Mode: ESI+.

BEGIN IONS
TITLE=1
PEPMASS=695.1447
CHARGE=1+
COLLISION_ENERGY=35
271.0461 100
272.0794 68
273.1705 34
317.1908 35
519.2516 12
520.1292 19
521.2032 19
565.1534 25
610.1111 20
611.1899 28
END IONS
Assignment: Tentative composition C30H31O19+. A better scan would help confirm this. Elutes at 45.4 min.

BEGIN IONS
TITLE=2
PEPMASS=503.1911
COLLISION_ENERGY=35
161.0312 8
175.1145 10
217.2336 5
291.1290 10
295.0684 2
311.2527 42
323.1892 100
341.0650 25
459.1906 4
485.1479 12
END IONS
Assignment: Tentative composition C24H32NaO10+. A better scan would help confirm this. Some main peaks are unassigned, so the spectrum may be mixed. The spectrum may be mixed. Elutes at 44.2 min.

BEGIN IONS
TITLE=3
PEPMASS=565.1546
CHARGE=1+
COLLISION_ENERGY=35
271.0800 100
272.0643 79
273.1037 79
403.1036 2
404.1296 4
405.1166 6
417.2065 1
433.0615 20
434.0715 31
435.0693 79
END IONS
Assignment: Tentative composition C26H29O14+. Elutes at 46.3 min.

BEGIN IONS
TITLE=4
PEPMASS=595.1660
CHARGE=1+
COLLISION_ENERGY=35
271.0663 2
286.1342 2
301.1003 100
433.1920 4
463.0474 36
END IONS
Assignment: The ion is C27H31O15+. A better scan would help confirm this. Elutes at 46.4 min.
Peak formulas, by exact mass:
  301.1003 C24H13+

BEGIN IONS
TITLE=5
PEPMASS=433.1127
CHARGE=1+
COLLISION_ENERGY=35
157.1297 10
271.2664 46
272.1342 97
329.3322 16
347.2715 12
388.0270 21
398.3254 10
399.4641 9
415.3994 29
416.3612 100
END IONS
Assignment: Tentative composition C21H21O10+. Some main peaks are unassigned, so the spectrum may be mixed. Elutes at 45.2 min.

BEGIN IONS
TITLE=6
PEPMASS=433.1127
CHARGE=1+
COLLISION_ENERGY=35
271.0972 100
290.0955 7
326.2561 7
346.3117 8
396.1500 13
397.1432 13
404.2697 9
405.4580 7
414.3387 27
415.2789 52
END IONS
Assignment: Tentative composition C21H21O10+. Some main peaks are unassigned, so the spectrum may be mixed. Elutes at 45.1 min.

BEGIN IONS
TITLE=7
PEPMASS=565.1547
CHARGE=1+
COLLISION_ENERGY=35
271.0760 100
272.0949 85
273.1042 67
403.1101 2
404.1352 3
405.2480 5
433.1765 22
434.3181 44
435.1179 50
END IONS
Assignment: Tentative composition C26H29O14+. A better scan would help confirm this. Some main peaks are unassigned, so the spectrum may be mixed. Elutes at 45.8 min.

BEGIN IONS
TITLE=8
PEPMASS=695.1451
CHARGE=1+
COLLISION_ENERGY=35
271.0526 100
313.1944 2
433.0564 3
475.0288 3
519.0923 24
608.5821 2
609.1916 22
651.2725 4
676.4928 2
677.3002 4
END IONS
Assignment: Tentative composition C30H31O19+. A better scan would help confirm this. Elutes at 45.3 min.

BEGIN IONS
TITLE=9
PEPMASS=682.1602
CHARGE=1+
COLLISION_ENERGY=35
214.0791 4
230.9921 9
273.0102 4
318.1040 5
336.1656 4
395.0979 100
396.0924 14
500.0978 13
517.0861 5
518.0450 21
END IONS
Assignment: No confident formula. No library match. Elutes at 44.9 min.

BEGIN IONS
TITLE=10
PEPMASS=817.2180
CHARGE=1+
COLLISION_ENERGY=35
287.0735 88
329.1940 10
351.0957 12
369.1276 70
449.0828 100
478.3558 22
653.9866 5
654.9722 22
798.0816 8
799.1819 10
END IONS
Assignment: Tentative composition C38H41O20+. A better scan would help confirm this. Elutes at 44.8 min.
Peak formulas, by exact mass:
  369.1276 C28H17O+

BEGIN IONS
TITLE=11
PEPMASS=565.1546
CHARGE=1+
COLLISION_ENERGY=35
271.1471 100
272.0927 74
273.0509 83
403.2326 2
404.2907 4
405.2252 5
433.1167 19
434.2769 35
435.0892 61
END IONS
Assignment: Tentative composition C26H29O14+. A better scan would help confirm this. Some main peaks are unassigned, so the spectrum may be mixed. Elutes at 45.9 min.

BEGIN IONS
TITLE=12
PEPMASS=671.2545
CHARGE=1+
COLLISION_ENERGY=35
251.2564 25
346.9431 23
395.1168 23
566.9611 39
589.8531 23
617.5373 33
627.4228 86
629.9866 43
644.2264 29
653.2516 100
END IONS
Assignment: Tentative composition C31H43O16+. Some main peaks are unassigned, so the spectrum may be mixed. Elutes at 46.2 min.

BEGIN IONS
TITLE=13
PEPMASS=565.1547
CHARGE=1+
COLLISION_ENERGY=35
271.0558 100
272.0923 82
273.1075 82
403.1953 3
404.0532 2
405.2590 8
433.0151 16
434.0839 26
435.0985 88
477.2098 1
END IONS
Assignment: Tentative composition C26H29O14+. A better scan would help confirm this. Some main peaks are unassigned, so the spectrum may be mixed. Elutes at 45.8 min.

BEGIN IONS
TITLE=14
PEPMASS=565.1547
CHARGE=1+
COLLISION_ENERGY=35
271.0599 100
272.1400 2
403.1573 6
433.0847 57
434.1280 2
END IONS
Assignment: Tentative composition C26H29O14+. Elutes at 45.8 min.
Peak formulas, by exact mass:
  271.0599 C15H11O5+
Structure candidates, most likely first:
  Apiin, O=c1cc(-c2ccc(O)cc2)oc2cc(OC3OC(CO)C(O)C(O)C3OC3OCC(O)(CO)C3O)cc(O)c12 as [M+H]+, p=26%
  Pelargonidin 3-lathyroside, OCC1OC(Oc2cc3c(O)cc(O)cc3[o+]c2-c2ccc(O)cc2)C(OC2OCC(O)C(O)C2O)C(O)C1O as [M]+, p=4%
  none of these, p=70%

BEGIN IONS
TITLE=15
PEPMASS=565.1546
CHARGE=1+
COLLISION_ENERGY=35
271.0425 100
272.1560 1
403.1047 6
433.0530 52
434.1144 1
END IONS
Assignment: Tentative composition C26H29O14+. A better scan would help confirm this. Elutes at 46.2 min.

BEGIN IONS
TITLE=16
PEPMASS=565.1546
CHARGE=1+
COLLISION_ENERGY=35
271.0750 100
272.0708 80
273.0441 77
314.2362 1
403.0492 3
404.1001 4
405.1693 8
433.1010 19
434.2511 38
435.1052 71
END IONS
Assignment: Tentative composition C26H29O14+. Elutes at 46.3 min.

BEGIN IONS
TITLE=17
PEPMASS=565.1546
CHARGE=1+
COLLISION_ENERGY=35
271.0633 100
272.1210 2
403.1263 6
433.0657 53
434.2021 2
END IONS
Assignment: Tentative composition C26H29O14+. A better scan would help confirm this. Elutes at 46.2 min.

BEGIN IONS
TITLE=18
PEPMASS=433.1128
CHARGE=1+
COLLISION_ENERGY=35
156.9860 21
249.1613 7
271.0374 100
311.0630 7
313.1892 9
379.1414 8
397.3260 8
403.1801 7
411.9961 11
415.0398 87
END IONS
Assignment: Tentative composition C21H21O10+. A better scan would help confirm this. Some main peaks are unassigned, so the spectrum may be mixed. Elutes at 45.2 min.

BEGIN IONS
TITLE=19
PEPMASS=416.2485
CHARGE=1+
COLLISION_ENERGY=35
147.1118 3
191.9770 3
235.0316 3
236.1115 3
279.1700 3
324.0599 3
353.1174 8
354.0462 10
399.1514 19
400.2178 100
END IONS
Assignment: Tentative formulas, best first: C17H38NO10+ 0.22. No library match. Elutes at 43.6 min.

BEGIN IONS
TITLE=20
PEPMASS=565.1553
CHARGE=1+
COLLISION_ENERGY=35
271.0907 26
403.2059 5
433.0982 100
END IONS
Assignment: Tentatively Apiin, O=c1cc(-c2ccc(O)cc2)oc2cc(OC3OC(CO)C(O)C(O)C3OC3OCC(O)(CO)C3O)cc(O)c12 or a related isomer (C26H28O14, [M+H]+). A better scan would help confirm this. Elutes at 45.5 min.
Peak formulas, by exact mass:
  433.0982 C17H21O13+ loss of C9H8O
Structure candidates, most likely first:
  Apiin, O=c1cc(-c2ccc(O)cc2)oc2cc(OC3OC(CO)C(O)C(O)C3OC3OCC(O)(CO)C3O)cc(O)c12 as [M+H]+, p=52%
  Pelargonidin 3-lathyroside, OCC1OC(Oc2cc3c(O)cc(O)cc3[o+]c2-c2ccc(O)cc2)C(OC2OCC(O)C(O)C2O)C(O)C1O as [M]+, p=5%
  none of these, p=43%

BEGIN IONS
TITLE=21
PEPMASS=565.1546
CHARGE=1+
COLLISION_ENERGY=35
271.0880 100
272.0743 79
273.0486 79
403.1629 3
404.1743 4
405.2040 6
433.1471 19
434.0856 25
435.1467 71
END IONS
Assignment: The ion is C26H29O14+. A better scan would help confirm this. Elutes at 46.2 min.

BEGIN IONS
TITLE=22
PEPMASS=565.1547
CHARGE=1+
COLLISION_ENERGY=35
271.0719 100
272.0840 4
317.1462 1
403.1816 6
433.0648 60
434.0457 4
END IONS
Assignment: Tentative composition C26H29O14+. A better scan would help confirm this. Some main peaks are unassigned, so the spectrum may be mixed. Elutes at 45.8 min.

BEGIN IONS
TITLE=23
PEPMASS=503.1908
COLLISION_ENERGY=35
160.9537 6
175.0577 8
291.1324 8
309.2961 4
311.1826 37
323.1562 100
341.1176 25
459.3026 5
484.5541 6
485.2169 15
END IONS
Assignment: Tentative composition C24H32NaO10+. A better scan would help confirm this. Some main peaks are unassigned, so the spectrum may be mixed. The spectrum may be mixed. Elutes at 44.2 min.

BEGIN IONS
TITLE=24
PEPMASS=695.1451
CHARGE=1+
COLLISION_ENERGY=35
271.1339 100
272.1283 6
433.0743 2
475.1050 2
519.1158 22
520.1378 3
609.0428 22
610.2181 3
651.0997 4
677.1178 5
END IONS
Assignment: Likely formula C30H30O19 ([M+H]+, ion C30H31O19+). A better scan would help confirm this. Elutes at 45.3 min.
Peak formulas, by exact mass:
  271.1339 C17H19O3+
Structure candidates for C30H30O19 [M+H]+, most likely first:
  Apigenin 7-glucuronide-4'-(6''-malonylglucoside), O=C(O)CC(=O)OCC1OC(Oc2ccc(-c3cc(=O)c4c(O)cc(OC5OC(C(=O)O)C(O)C(O)C5O)cc4o3)cc2)C(O)C(O)C1O, p=11%
  none of these, p=89%

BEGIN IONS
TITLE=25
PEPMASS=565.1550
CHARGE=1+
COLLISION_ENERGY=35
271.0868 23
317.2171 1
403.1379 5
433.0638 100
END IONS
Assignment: The ion is C26H29O14+. A better scan would help confirm this. Elutes at 45.5 min.

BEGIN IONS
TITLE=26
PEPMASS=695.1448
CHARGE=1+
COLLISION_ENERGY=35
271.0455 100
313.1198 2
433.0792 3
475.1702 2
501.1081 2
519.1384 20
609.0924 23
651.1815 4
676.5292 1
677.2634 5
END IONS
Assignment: Likely formula C30H30O19 ([M+H]+, ion C30H31O19+). A better scan would help confirm this. Elutes at 45.3 min.
Peak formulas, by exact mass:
  271.0455 C11H11O8+
Structure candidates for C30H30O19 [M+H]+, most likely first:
  Apigenin 7-glucuronide-4'-(6''-malonylglucoside), O=C(O)CC(=O)OCC1OC(Oc2ccc(-c3cc(=O)c4c(O)cc(OC5OC(C(=O)O)C(O)C(O)C5O)cc4o3)cc2)C(O)C(O)C1O, p=11%
  none of these, p=89%

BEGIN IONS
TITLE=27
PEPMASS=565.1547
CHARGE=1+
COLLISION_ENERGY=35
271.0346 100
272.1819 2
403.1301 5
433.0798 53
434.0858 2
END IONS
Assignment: Tentative composition C26H29O14+. A better scan would help confirm this. Some main peaks are unassigned, so the spectrum may be mixed. Elutes at 45.8 min.

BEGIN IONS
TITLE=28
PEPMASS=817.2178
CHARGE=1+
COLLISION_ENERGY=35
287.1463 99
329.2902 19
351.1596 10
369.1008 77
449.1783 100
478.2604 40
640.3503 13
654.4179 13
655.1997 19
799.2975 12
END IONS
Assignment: Tentative composition C38H41O20+. A better scan would help confirm this. Elutes at 44.9 min.

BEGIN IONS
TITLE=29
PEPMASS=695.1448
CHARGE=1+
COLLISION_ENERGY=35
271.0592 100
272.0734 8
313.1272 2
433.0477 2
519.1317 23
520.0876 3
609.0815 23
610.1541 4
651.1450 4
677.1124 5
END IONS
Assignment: Likely formula C30H30O19 ([M+H]+, ion C30H31O19+). Elutes at 45.3 min.
Peak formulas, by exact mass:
  271.0592 C15H11O5+
Structure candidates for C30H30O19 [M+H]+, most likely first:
  Apigenin 7-glucuronide-4'-(6''-malonylglucoside), O=C(O)CC(=O)OCC1OC(Oc2ccc(-c3cc(=O)c4c(O)cc(OC5OC(C(=O)O)C(O)C(O)C5O)cc4o3)cc2)C(O)C(O)C1O, p=16%
  none of these, p=84%

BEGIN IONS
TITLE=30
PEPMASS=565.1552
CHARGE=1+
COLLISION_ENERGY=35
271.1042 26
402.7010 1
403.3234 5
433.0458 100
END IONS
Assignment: The ion is C26H29O14+. A better scan would help confirm this. Some main peaks are unassigned, so the spectrum may be mixed. Elutes at 45.5 min.

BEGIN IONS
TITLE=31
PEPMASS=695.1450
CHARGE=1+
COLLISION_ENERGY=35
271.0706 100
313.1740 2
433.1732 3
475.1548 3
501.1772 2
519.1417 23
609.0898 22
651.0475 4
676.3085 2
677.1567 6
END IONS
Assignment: Tentative composition C30H31O19+. A better scan would help confirm this. Some main peaks are unassigned, so the spectrum may be mixed. Elutes at 45.3 min.

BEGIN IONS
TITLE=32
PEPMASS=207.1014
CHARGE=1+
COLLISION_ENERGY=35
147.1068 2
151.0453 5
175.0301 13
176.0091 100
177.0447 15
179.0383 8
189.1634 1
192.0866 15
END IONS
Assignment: Tentative composition C12H15O3+. Some main peaks are unassigned, so the spectrum may be mixed. Elutes at 44.6 min.

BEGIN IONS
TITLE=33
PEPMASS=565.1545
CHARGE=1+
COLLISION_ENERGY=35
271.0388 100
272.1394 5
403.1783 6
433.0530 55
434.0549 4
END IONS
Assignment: Tentative composition C26H29O14+. A better scan would help confirm this. Elutes at 46.2 min.
Structure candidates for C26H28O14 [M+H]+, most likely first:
  Schaftoside, O=c1cc(-c2ccc(O)cc2)oc2c(C3OCC(O)C(O)C3O)c(O)c(C3OC(CO)C(O)C(O)C3O)c(O)c12, p=20%
  CC(=O)OCC1OC(OC2=CC(=O)c3c(O)c(C)c(C)c(O)c3C2=O)C(OC(C)=O)C(OC(C)=O)C1OC(C)=O, p=3%
  none of these, p=77%

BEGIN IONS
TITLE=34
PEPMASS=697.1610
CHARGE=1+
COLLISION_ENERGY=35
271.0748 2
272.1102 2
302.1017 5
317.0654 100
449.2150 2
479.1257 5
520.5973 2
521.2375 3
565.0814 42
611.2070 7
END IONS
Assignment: Tentative formulas, best first: C27H35N2NaO16P+ 0.09. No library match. Elutes at 45.6 min.

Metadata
Listed for the study as a whole: Petroselinum crispum, blank sample
Instrument: LTQ-FT (Thermo Fisher Scientific)
Run details: treatment: greenhouse grown, 34S labeled; organism: Petroselinum crispum; tissue: shoot
Study: LC-MS analysis of parsley
Repository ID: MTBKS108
